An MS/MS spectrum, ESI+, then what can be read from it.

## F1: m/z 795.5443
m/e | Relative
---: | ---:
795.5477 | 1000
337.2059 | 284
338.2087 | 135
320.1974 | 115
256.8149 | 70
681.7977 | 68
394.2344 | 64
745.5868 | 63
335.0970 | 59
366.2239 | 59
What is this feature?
Best ion formula, uncertain: C39H80NaO14+. Another ion of the same compound would help confirm this. Retention time: 430 s.

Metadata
Organism: Mus musculus
Instrument: Q Exactive
Study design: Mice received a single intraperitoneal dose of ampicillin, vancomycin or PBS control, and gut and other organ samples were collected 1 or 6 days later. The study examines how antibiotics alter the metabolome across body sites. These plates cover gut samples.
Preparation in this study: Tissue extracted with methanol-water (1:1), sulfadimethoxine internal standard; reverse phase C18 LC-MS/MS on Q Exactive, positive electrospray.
Sample metadata: material: stomach; method: reverse phase C18, positive ESI, Q Exactive; extract: methanol-water (1:1)
Dataset: ABX 3D Mouse Plates 1-16
Tags: 3DMouse
